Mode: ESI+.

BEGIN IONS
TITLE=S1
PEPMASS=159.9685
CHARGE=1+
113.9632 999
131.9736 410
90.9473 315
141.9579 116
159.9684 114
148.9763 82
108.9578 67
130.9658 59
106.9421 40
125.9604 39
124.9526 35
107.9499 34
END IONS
Likely inorganic or metal-containing ion. tR 50 s.

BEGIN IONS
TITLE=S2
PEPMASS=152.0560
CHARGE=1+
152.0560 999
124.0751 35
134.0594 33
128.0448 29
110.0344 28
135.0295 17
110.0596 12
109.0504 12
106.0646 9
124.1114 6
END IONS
The ion is C5H6N5O+. tR 53 s.

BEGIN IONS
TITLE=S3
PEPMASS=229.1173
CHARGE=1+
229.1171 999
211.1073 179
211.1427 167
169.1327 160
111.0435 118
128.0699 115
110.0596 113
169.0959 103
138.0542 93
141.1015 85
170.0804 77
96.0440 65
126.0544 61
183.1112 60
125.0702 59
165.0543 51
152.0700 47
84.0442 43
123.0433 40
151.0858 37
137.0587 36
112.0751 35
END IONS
Best ion formula, uncertain: C10H17N2O4+. tR 54 s.
Peak formulas, by exact mass: 84.0442 C4H6NO+; 96.0440 C5H6NO+; 110.0596 C6H8NO+; 111.0435 C6H7O2+; 112.0751 C6H10NO+; 123.0433 C7H7O2+; 125.0702 C6H9N2O+; 126.0544 C6H8NO2+; 128.0699 C6H10NO2+; 137.0587 C8H9O2+ (C2H8N2O2 lost); 138.0542 C7H8NO2+ (C3H9NO2 lost); 141.1015 C7H13N2O+ (C3H4O3 lost); 151.0858 C8H11N2O+ (C2H6O3 lost); 152.0700 C8H10NO2+ (C2H7NO2 lost); 165.0543 C9H9O3+ (CH8N2O lost); 169.0959 C8H13N2O2+ (C2H4O2 lost); 170.0804 C8H12NO3+ (C2H5NO lost); 183.1112 C9H15N2O2+ (CH2O2 lost); 211.1073 C10H15N2O3+ (H2O lost); 229.1171 C10H17N2O4+ (precursor)

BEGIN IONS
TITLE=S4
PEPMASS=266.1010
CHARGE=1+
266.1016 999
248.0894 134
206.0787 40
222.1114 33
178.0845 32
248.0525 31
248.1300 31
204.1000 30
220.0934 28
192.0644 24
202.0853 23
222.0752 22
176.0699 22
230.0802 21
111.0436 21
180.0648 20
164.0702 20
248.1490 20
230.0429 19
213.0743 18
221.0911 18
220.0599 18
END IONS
The ion is C13H16NO5+. tR 56 s.
Peak formulas, by exact mass: 111.0436 C6H7O2+; 164.0702 C9H10NO2+; 176.0699 C10H10NO2+ (C3H6O3 lost); 178.0845 C10H12NO2+ (C3H4O3 lost); 180.0648 C9H10NO3+ (C4H6O2 lost); 192.0644 C10H10NO3+ (C3H6O2 lost); 202.0853 C12H12NO2+ (CH2O2 + H2O lost); 213.0743 C10H13O5+ (C3H3N lost); 220.0599 C11H10NO4+ (C2H6O lost); 222.0752 C11H12NO4+ (C2H4O lost); 222.1114 C12H16NO3+ (CO2 lost); 230.0802 C13H12NO3+ (2 H2O lost); 266.1016 C13H16NO5+ (precursor)

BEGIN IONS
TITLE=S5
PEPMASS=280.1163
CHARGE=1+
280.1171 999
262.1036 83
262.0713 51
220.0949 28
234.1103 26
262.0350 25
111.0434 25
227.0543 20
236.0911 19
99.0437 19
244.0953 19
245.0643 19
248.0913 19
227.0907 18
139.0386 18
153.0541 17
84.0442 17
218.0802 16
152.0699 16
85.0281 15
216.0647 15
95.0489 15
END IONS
Probably not a sample metabolite as such: calcium adduct ion, CaC9H21N4O2Na+. tR 57 s.

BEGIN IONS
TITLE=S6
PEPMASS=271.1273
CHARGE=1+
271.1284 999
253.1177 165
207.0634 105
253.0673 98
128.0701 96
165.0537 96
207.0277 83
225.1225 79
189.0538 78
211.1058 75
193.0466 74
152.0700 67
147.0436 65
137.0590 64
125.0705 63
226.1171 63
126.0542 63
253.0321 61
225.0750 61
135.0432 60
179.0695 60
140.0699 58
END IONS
Best ion formula, uncertain: C12H19N2O5+. tR 61 s.
Peak formulas, by exact mass: 125.0705 C6H9N2O+; 126.0542 C6H8NO2+; 128.0701 C6H10NO2+; 135.0432 C8H7O2+; 137.0590 C8H9O2+; 140.0699 C7H10NO2+; 147.0436 C9H7O2+; 152.0700 C8H10NO2+; 165.0537 C9H9O3+; 179.0695 C10H11O3+ (C2H8N2O2 lost); 189.0538 C11H9O3+ (CH10N2O2 lost); 207.0634 C11H11O4+ (CH8N2O lost); 225.0750 C11H13O5+ (CH6N2 lost); 225.1225 C11H17N2O3+ (CH2O2 lost); 253.1177 C12H17N2O4+ (H2O lost); 271.1284 C12H19N2O5+ (precursor)

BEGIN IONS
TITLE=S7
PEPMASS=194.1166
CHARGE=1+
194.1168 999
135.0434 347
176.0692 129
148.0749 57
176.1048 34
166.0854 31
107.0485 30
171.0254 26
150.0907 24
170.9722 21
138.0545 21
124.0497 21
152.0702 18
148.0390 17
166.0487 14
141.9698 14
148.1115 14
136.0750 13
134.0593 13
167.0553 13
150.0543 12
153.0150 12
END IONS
Likely formula C11H15NO2 ([M+H]+, ion C11H16NO2+). tR 63 s.
Possible structures for C11H15NO2 [M+H]+ (probability): 2-phenyl-2-(propylamino)acetic acid, CCCNC(C(=O)O)c1ccccc1, p=13%; 2-phenyl-2-(trimethylazaniumyl)acetate, C[N+](C)(C)C(C(=O)[O-])c1ccccc1, p=7%; none of these, p=80%
Peak formulas, by exact mass: 107.0485 C7H7O+ (C4H9NO lost); 135.0434 C8H7O2+ (C3H9N lost); 138.0545 C7H8NO2+ (C4H8 lost); 148.0749 C9H10NO+ (C2H6O lost); 150.0907 C9H12NO+ (C2H4O lost); 152.0702 C8H10NO2+ (C3H6 lost); 166.0854 C9H12NO2+ (C2H4 lost); 194.1168 C11H16NO2+ (precursor)

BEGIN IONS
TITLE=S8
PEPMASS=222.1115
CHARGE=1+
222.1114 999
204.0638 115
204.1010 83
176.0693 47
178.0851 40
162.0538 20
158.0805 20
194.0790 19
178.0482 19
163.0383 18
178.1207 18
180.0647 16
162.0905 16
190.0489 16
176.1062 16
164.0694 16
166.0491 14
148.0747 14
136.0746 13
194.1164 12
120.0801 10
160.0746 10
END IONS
The ion is C12H16NO3+. tR 67 s.
Peak formulas, by exact mass: 120.0801 C8H10N+; 136.0746 C8H10NO+ (C4H6O2 lost); 148.0747 C9H10NO+ (C3H6O2 lost); 158.0805 C7H12NO3+ (C5H4 lost); 160.0746 C10H10NO+ (C2H6O2 lost); 162.0538 C9H8NO2+ (C3H8O lost); 162.0905 C10H12NO+ (C2H4O2 lost); 163.0383 C9H7O3+ (C3H9N lost); 164.0694 C9H10NO2+ (C3H6O lost); 166.0491 C8H8NO3+ (C4H8 lost); 176.0693 C10H10NO2+ (C2H6O lost); 176.1062 C11H14NO+ (CH2O2 lost); 178.0482 C9H8NO3+ (C3H8 lost); 178.0851 C10H12NO2+ (C2H4O lost); 180.0647 C9H10NO3+ (C3H6 lost); 194.1164 C11H16NO2+ (CO lost); 204.1010 C12H14NO2+ (H2O lost); 222.1114 C12H16NO3+ (precursor)

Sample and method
Source given for the study: environmental samples
Mass spectrometer: Q Exactive
Preparation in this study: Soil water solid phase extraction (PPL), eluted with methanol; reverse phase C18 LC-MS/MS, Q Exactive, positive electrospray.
Material: soil dissolved organic matter
Extract: solid phase extraction (PPL), methanol
Method: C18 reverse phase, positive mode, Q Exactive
Study: Soil DOM
Tags: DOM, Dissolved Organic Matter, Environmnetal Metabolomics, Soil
